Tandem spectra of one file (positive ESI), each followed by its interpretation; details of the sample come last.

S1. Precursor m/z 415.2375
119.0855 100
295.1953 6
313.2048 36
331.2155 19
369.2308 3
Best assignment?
Tentative formulas, best first: C19H35N4O4S+, score 0.52. The first would be C19H34N4O4S as [M+H]+. Assuming C19H35N4O4S+: peaks explained: 331.2155 C15H31N4O2S+, 313.2048 C15H29N4OS+, 295.1953 C15H27N4S+, 119.0855 C9H11+. Eluted at 6.4 min.

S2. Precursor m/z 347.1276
246.9932 3
271.2266 3
273.8846 3
290.0567 11 "C18H10O4+•"
318.0878 6 "C20H14O4+•"
319.0958 40 "C20H15O4+ (loss of C2H4)"
347.1271 100 "C22H19O4+ precursor"
Identity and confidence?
Best ion formula, uncertain: C22H19O4+. Eluted at 5.4 min.

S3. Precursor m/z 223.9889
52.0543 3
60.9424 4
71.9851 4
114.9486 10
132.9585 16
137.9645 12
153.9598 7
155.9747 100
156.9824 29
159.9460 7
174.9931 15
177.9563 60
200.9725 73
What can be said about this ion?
Likely inorganic or metal-containing ion. Eluted at 7.0 min.

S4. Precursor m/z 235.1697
53.0668 1
57.0704 18 "C4H9+"
79.9635 2
98.9537 2
102.0653 2
166.9338 2
179.1066 20 "C11H15O2+ (loss of C4H8)"
235.1692 100 "C15H23O2+ precursor"
Which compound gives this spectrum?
[M+H]+ of C15H22O2; best candidate, uncertain: 3,5-Ditert-butyl-4-hydroxybenzaldehyde, CC(C)(C)c1cc(C=O)cc(C(C)(C)C)c1O. Eluted at 5.3 min.
Ranked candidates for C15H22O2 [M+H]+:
- 3,5-Ditert-butyl-4-hydroxybenzaldehyde, CC(C)(C)c1cc(C=O)cc(C(C)(C)C)c1O: 0.53
- 3,5-Di-tert-butylsalicylaldehyde, CC(C)(C)c1cc(C=O)c(O)c(C(C)(C)C)c1: 0.07
- not listed: 0.40

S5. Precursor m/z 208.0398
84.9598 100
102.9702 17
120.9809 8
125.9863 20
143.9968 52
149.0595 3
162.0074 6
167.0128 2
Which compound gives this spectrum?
Likely calcium adduct ion: CaC7H10N3O2+. Eluted at 5.5 min.

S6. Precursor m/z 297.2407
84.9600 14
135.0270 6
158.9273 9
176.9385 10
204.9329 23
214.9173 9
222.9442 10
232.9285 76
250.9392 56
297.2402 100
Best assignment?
Likely inorganic or metal-containing ion. Eluted at 5.9 min.

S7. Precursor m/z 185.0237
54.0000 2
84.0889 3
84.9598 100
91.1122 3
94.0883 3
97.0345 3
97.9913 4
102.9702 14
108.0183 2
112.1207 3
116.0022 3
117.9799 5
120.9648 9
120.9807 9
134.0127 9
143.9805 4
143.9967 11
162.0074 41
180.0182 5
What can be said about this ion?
Likely calcium adduct ion: CaC5H9N2O3+. Eluted at 5.5 min.

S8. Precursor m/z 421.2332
57.0011 5
84.9712 5
106.9969 6
146.9813 31 "C2H5NaO4P+"
191.1407 6
217.7808 6
221.0547 11 "C6H15NaO5P+"
321.1437 24 "C12H27NaO6P+"
373.9405 7
402.7951 6
421.2329 100 "C18H39NaO7P+ precursor"
Which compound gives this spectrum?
[M+Na]+ of C18H39O7P; best candidate, uncertain: Tri(butoxyethyl)phosphate, CCCCOCCOP(=O)(OCCOCCCC)OCCOCCCC. Class: Organic phosphoric acids and derivatives. Eluted at 5.4 min.
Ranked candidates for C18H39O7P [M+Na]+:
- Tri(butoxyethyl)phosphate, CCCCOCCOP(=O)(OCCOCCCC)OCCOCCCC: 0.74
- not listed: 0.26

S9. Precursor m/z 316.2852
75.9777 4
87.0441 78 "C4H7O2+"
88.0757 6 "C4H10NO+"
102.0912 10 "C5H12NO+"
113.9205 4
156.9105 5
256.2631 69 "C16H34NO+ (loss of C2H4O2)"
299.6844 5
316.2844 100 "C18H38NO3+ precursor"
What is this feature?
C18H38NO3+; most likely C18H37NO3 as [M+H]+. No structure assigned. Eluted at 6.5 min.
Ranked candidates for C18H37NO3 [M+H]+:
- 2-[dodecyl(2-hydroxyethyl)amino]ethyl acetate, CCCCCCCCCCCCN(CCO)CCOC(C)=O: 0.51
- not listed: 0.49

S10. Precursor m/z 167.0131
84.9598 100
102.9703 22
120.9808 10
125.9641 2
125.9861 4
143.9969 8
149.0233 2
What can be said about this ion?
Likely inorganic or metal-containing ion. Eluted at 6.4 min.

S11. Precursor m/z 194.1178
58.0656 17 "C3H8N+"
107.0493 2
111.9686 6
112.9672 1
118.9943 1
129.9789 4
135.0440 50 "C8H7O2+ (loss of C3H9N)"
194.1175 100 "C11H16NO2+ precursor"
What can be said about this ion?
[M]+ of C11H16NO2; best candidate, uncertain: (4-carboxyphenyl)methyl-trimethylazanium, C[N+](C)(C)Cc1ccc(C(=O)O)cc1. Eluted at 6.3 min.
Ranked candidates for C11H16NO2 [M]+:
- (4-carboxyphenyl)methyl-trimethylazanium, C[N+](C)(C)Cc1ccc(C(=O)O)cc1: 0.58
- (3-carboxyphenyl)methyl-trimethylazanium, C[N+](C)(C)Cc1cccc(C(=O)O)c1: 0.06
- not listed: 0.36

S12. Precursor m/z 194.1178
58.0657 13 "C3H8N+"
107.0493 1
111.9682 2
129.9788 2
135.0440 55 "C8H7O2+ (loss of C3H9N)"
194.1175 100 "C11H16NO2+ precursor"
Best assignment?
[M]+ of C11H16NO2; best candidate, uncertain: (4-carboxyphenyl)methyl-trimethylazanium, C[N+](C)(C)Cc1ccc(C(=O)O)cc1. Eluted at 6.7 min.
Ranked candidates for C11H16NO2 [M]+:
- (4-carboxyphenyl)methyl-trimethylazanium, C[N+](C)(C)Cc1ccc(C(=O)O)cc1: 0.58
- (3-carboxyphenyl)methyl-trimethylazanium, C[N+](C)(C)Cc1cccc(C(=O)O)c1: 0.06
- not listed: 0.36

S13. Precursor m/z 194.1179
58.0656 15 "C3H8N+"
70.9422 1
107.0492 3 "C7H7O+ (loss of C4H9NO)"
111.9685 5
129.9789 3
135.0440 53 "C8H7O2+ (loss of C3H9N)"
194.1175 100 "C11H16NO2+ precursor"
Annotation?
[M]+ of C11H16NO2; best candidate, uncertain: (4-carboxyphenyl)methyl-trimethylazanium, C[N+](C)(C)Cc1ccc(C(=O)O)cc1. Eluted at 5.6 min.
Ranked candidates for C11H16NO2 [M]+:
- (4-carboxyphenyl)methyl-trimethylazanium, C[N+](C)(C)Cc1ccc(C(=O)O)cc1: 0.58
- (3-carboxyphenyl)methyl-trimethylazanium, C[N+](C)(C)Cc1cccc(C(=O)O)c1: 0.06
- not listed: 0.36

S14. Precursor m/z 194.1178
58.0656 16 "C3H8N+"
107.0491 2 "C7H7O+ (loss of C4H9NO)"
111.9683 4
129.9790 2
135.0440 52 "C8H7O2+ (loss of C3H9N)"
194.1175 100 "C11H16NO2+ precursor"
Best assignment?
[M]+ of C11H16NO2; best candidate, uncertain: (4-carboxyphenyl)methyl-trimethylazanium, C[N+](C)(C)Cc1ccc(C(=O)O)cc1. Eluted at 5.3 min.
Ranked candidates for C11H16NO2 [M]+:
- (4-carboxyphenyl)methyl-trimethylazanium, C[N+](C)(C)Cc1ccc(C(=O)O)cc1: 0.58
- (3-carboxyphenyl)methyl-trimethylazanium, C[N+](C)(C)Cc1cccc(C(=O)O)c1: 0.06
- not listed: 0.36

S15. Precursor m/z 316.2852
62.9630 5
79.0288 5
87.0441 77 "C4H7O2+"
88.0755 15 "C4H10NO+"
158.8355 5
158.9926 4
241.0728 5
256.2633 57 "C16H34NO+ (loss of C2H4O2)"
316.2844 100 "C18H38NO3+ precursor"
Best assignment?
C18H38NO3+; most likely C18H37NO3 as [M+H]+. No structure assigned. Eluted at 6.2 min.
Ranked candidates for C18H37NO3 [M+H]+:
- 2-[dodecyl(2-hydroxyethyl)amino]ethyl acetate, CCCCCCCCCCCCN(CCO)CCOC(C)=O: 0.51
- not listed: 0.49

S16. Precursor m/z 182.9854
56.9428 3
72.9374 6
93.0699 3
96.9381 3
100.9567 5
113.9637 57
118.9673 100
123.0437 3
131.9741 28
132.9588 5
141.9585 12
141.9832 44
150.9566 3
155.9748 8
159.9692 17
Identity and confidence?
Likely inorganic or metal-containing ion. Eluted at 6.2 min.

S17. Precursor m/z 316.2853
50.0052 4
63.0501 5
87.0442 67 "C4H7O2+"
88.0759 7 "C4H10NO+"
102.0912 7 "C5H12NO+"
246.3091 7
256.2631 55 "C16H34NO+ (loss of C2H4O2)"
300.2107 7
316.2842 100 "C18H38NO3+ precursor"
What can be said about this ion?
C18H38NO3+; most likely C18H37NO3 as [M+H]+. No structure assigned. Eluted at 5.7 min.
Ranked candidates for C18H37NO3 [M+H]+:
- 2-[dodecyl(2-hydroxyethyl)amino]ethyl acetate, CCCCCCCCCCCCN(CCO)CCOC(C)=O: 0.51
- not listed: 0.49

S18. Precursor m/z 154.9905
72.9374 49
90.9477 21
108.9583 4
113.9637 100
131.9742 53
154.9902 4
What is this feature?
Likely inorganic or metal-containing ion. Eluted at 5.5 min.

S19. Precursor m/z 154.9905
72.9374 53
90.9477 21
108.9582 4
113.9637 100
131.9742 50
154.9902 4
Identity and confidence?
Likely inorganic or metal-containing ion. Eluted at 6.3 min.

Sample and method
MS platform: Q Exactive
Material: drug tablet or capsule
Method: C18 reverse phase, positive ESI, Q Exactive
Extract: methanol-water (1:1)
Drug class: phosphodiesterase 5 inhibitor
Dataset: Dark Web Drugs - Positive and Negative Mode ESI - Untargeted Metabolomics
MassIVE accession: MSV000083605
